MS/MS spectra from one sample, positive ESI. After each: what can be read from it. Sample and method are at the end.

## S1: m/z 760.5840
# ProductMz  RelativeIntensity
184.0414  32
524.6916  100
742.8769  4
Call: Ion formula C42H83NO8P+; adduct and structure open. A better scan would help confirm this. Some main peaks are unassigned, so the spectrum may be mixed. RT 65.6 min.

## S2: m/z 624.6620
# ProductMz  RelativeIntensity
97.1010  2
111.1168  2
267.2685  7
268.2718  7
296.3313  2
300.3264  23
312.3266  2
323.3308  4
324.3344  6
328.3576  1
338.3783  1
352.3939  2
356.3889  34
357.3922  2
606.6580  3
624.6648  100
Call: Formula candidates: C41H86NO2+ (69% of fragment height). Under C41H86NO2+: fragment formulas: 356.3889 C23H50NO+, 352.3939 C24H50N+, 338.3783 C23H48N+, 328.3576 C21H46NO+, 323.3308 C22H43O+, 312.3266 C20H42NO+, 300.3264 C19H42NO+, 296.3313 C20H42N+, 267.2685 C18H35O+, 111.1168 C8H15+, 97.1010 C7H13+. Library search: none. RT 65.7 min.

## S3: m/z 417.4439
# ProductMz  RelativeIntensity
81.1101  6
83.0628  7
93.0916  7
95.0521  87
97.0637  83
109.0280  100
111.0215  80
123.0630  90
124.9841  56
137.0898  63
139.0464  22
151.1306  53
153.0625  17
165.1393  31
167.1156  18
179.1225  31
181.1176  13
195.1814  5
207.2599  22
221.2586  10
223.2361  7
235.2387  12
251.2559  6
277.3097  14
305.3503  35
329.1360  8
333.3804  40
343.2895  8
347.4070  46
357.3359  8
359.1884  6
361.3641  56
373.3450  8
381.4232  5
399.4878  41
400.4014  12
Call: Best ion formula, uncertain: C30H57+. A better scan would help confirm this. Some main peaks are unassigned, so the spectrum may be mixed. RT 65.8 min.

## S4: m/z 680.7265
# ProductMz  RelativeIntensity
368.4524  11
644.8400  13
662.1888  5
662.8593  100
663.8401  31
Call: Reads as inorganic or metal-containing ion. RT 66.5 min.

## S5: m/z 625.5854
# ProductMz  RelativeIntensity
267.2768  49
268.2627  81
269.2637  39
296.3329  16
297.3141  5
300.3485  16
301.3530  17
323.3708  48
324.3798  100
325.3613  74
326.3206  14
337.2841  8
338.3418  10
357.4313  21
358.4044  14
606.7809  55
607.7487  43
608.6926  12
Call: Best ion formula, uncertain: C38H77N2O4+. RT 67.0 min.

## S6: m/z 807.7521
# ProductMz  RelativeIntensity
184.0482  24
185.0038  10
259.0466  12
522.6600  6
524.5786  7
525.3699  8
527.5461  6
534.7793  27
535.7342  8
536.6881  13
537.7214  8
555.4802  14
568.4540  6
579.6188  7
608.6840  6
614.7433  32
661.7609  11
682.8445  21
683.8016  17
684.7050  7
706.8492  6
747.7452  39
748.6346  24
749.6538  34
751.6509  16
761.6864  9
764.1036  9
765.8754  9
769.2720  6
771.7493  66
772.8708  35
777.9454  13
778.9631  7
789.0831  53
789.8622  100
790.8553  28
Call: Best ion formula, uncertain: C50H99N2O5+. Another ion of the same compound would help confirm this. RT 68.0 min.

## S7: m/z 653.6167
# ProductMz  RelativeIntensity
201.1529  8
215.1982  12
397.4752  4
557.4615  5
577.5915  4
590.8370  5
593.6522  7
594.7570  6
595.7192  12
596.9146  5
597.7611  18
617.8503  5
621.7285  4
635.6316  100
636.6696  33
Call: Reads as inorganic or metal-containing ion. RT 68.1 min.

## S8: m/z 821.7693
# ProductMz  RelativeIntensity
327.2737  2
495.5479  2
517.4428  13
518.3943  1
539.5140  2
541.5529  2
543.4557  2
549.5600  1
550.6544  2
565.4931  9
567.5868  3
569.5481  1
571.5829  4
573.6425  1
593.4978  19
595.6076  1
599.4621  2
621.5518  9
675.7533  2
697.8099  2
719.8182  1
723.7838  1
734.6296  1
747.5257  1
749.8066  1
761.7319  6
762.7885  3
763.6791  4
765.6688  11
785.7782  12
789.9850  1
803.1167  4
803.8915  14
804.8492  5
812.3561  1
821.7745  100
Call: Best ion formula, uncertain: C51H101N2O5+. Another ion of the same compound would help confirm this. RT 68.5 min.

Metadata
Sample origin: Homo sapiens
Instrument: LTQ Orbitrap Velos
Treatment: MERS-CoV expressing RFP infection
Material: Calu-3 2B4 cells
Method: lipidomics, positive mode
Time: 18 hours
Data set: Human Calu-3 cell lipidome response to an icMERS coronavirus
